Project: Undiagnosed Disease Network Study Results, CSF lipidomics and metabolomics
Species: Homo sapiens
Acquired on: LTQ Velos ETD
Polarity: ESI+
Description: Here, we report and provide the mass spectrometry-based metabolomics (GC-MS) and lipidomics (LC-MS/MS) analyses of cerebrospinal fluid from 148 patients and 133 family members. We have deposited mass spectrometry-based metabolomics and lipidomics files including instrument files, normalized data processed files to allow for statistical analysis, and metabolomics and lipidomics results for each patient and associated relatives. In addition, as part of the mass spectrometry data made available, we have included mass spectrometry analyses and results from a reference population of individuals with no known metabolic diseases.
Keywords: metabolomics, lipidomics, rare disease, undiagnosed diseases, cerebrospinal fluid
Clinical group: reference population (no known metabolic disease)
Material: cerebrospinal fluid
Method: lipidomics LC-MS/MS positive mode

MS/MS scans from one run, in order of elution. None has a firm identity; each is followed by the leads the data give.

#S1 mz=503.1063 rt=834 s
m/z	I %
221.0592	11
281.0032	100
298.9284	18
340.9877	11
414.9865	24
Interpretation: Reads as siloxane background ion. A better scan would help confirm this.

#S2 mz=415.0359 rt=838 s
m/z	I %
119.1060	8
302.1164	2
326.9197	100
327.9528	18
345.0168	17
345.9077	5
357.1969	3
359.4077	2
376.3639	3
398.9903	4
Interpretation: Reads as inorganic or metal-containing ion. A better scan would help confirm this.

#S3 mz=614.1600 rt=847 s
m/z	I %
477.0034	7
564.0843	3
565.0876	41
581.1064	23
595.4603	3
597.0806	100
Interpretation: Reads as siloxane background ion. A better scan would help confirm this.

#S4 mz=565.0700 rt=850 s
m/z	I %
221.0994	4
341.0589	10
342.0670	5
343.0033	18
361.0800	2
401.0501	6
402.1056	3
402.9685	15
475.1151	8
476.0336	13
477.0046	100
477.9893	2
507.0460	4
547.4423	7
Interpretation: Reads as siloxane background ion. A better scan would help confirm this.

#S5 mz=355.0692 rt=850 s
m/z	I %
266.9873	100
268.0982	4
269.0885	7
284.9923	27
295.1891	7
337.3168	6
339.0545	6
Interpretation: Reads as siloxane background ion. A better scan would help confirm this.

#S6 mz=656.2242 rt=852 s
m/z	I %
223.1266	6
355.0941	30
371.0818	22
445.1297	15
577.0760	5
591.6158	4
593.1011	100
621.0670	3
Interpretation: Reads as siloxane background ion. A better scan would help confirm this.

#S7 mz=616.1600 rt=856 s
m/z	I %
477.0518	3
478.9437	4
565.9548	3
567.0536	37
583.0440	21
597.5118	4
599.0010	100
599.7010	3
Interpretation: Reads as siloxane background ion. A better scan would help confirm this.

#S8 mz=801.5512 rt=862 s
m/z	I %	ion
203.1248	6
219.1375	100	C14H19O2+
503.9921	2
560.0892	4
728.3124	8
783.5720	11
784.4724	34
Interpretation: [M+NH4]+ of C48H69N3O6; best candidate, uncertain: Irganox 3114, CC(C)(C)c1cc(Cn2c(=O)n(Cc3cc(C(C)(C)C)c(O)c(C(C)(C)C)c3)c(=O)n(Cc3cc(C(C)(C)C)c(O)c(C(C)(C)C)c3)c2=O)cc(C(C)(C)C)c1O. A better scan would help confirm this.
Structure candidates for C48H69N3O6 [M+NH4]+, most likely first: Irganox 3114, CC(C)(C)c1cc(Cn2c(=O)n(Cc3cc(C(C)(C)C)c(O)c(C(C)(C)C)c3)c(=O)n(Cc3cc(C(C)(C)C)c(O)c(C(C)(C)C)c3)c2=O)cc(C(C)(C)C)c1O, p=0.58 | not listed, p=0.42
